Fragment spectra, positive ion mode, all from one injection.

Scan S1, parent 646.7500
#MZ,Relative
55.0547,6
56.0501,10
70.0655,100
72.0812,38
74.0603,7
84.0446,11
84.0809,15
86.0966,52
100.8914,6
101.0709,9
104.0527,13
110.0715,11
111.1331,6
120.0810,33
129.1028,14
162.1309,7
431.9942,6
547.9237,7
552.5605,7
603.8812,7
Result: Small ions: 129.1028 C6H13N2O+, 120.0810 C8H10N+, 110.0715 C5H8N3+, 101.0709 C4H9N2O+, 86.0966 C5H12N+, 84.0809 C5H10N+, 84.0446 C4H6NO+, 74.0603 C3H8NO+, 72.0812 C4H10N+, 70.0655 C4H8N+, 56.0501 C3H6N+, 55.0547 C4H7+. No confident formula. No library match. Observed at 4.0 min.

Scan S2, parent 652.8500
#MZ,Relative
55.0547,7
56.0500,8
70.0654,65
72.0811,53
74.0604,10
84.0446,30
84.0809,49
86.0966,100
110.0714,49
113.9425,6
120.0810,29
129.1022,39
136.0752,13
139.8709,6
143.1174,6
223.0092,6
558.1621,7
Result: Small ions: 120.0810 C8H10N+, 110.0714 C5H8N3+, 86.0966 C5H12N+, 84.0809 C5H10N+, 84.0446 C4H6NO+, 74.0604 C3H8NO+, 72.0811 C4H10N+, 70.0654 C4H8N+, 56.0500 C3H6N+, 55.0547 C4H7+. No confident formula. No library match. Observed at 4.5 min.

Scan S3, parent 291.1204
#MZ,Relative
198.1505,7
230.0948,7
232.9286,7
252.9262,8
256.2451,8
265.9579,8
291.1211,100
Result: Tentative composition C14H20NaO5+. Another ion of the same compound would help confirm this. Observed at 3.6 min.

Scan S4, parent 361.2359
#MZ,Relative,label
58.0655,7,
91.0545,16,C7H7+
101.9033,6,
246.8396,8,
268.2982,11,
343.2254,48,C20H32NaO3+ loss of H2O
361.2364,100,precursor
Result: Ion C20H34NaO4+, likely [M+Na]+ of C20H34O4; structure open. Estimated probability 0.74. Observed at 7.7 min.

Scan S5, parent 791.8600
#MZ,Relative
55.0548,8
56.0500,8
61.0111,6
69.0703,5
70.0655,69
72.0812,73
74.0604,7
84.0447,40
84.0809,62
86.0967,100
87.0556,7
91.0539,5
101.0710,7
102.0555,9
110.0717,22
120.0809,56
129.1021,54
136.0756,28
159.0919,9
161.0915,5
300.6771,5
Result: Small ions: 159.0919 C10H11N2+, 120.0809 C8H10N+, 102.0555 C4H8NO2+, 101.0710 C4H9N2O+, 87.0556 C3H7N2O+, 86.0967 C5H12N+, 84.0809 C5H10N+, 84.0447 C4H6NO+, 74.0604 C3H8NO+, 72.0812 C4H10N+, 70.0655 C4H8N+, 69.0703 C5H9+, 56.0500 C3H6N+, 55.0548 C4H7+. No confident formula. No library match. Observed at 4.7 min.

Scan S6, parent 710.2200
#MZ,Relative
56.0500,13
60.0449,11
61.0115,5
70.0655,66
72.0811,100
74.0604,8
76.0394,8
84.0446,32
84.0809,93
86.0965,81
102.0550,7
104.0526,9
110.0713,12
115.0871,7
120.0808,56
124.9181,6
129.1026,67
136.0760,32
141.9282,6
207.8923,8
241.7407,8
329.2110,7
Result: Small ions: 136.0760 C8H10NO+, 129.1026 C6H13N2O+, 120.0808 C8H10N+, 115.0871 C5H11N2O+, 110.0713 C5H8N3+, 102.0550 C4H8NO2+, 86.0965 C5H12N+, 84.0809 C5H10N+, 84.0446 C4H6NO+, 76.0394 C2H6NO2+, 74.0604 C3H8NO+, 72.0811 C4H10N+, 70.0655 C4H8N+, 60.0449 C2H6NO+, 56.0500 C3H6N+. Candidate ion formulas, none certain: C34H36N3O14+, score 0.12. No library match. Observed at 4.2 min.

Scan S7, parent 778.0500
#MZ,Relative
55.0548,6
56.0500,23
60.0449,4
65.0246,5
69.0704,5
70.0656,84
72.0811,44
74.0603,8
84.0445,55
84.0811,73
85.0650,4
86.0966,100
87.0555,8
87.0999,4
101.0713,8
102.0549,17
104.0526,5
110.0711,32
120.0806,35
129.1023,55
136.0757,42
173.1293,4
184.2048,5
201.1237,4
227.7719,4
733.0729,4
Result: Small ions: 136.0757 C8H10NO+, 129.1023 C6H13N2O+, 120.0806 C8H10N+, 110.0711 C5H8N3+, 102.0549 C4H8NO2+, 101.0713 C4H9N2O+, 87.0555 C3H7N2O+, 86.0966 C5H12N+, 84.0811 C5H10N+, 84.0445 C4H6NO+, 74.0603 C3H8NO+, 72.0811 C4H10N+, 70.0656 C4H8N+, 69.0704 C5H9+, 56.0500 C3H6N+, 55.0548 C4H7+. No confident formula. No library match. Observed at 4.5 min.

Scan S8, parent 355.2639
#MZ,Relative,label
67.0548,22,C5H7+
81.0703,21,C6H9+
95.0163,19,
95.0859,19,C7H11+
105.0703,21,C8H9+
107.0861,19,C8H11+
109.1017,18,C8H13+
117.0704,19,C9H9+
119.0863,25,C9H11+
121.1018,17,C9H13+
129.0705,17,C10H9+
131.0867,30,
133.1017,22,C10H13+
143.0862,18,C11H11+
145.1015,33,C11H13+
147.1177,23,C11H15+
157.1020,17,C12H13+
159.1178,33,C12H15+
161.1328,17,C12H17+
171.1179,29,C13H15+
173.1334,22,C13H17+
185.1333,21,C14H17+
199.1486,27,C15H19+
213.1650,28,C16H21+
267.2126,18,
291.2121,23,C22H27+ loss of C2H8O2
309.2214,36,C22H29O+ loss of C2H6O
355.2629,100,precursor
Result: A weak lead: FA 22:6;O ethyl ester, C24H36O3, [M+H-H2O]+. Estimated probability 0.84. Observed at 7.6 min.

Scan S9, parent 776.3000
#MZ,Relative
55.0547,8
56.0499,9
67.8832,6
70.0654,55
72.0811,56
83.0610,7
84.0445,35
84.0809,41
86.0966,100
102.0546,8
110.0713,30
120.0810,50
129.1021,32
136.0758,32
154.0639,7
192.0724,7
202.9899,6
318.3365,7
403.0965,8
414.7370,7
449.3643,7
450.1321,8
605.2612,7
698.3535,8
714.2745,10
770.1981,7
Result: Small ions: 136.0758 C8H10NO+, 120.0810 C8H10N+, 110.0713 C5H8N3+, 102.0546 C4H8NO2+, 86.0966 C5H12N+, 84.0809 C5H10N+, 84.0445 C4H6NO+, 83.0610 C4H7N2+, 72.0811 C4H10N+, 70.0654 C4H8N+, 56.0499 C3H6N+, 55.0547 C4H7+. No confident formula. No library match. Observed at 4.7 min.

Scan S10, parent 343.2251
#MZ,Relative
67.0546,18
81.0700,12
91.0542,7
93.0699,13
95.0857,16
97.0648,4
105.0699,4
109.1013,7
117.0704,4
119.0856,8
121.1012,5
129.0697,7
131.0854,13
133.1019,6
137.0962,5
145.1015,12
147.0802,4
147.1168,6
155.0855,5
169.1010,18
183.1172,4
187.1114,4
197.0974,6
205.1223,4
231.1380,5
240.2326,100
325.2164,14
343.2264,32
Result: Tentative composition C20H32NaO3+. Observed at 4.9 min.

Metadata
Source: Mus musculus
MS platform: Q Exactive
Extract: methanol-water (1:1)
Method: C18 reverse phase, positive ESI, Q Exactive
Sex: female
Material: uterus
Project: ABX 3D Mouse Plates 17-21
Keywords: Antibiotics, mouse models
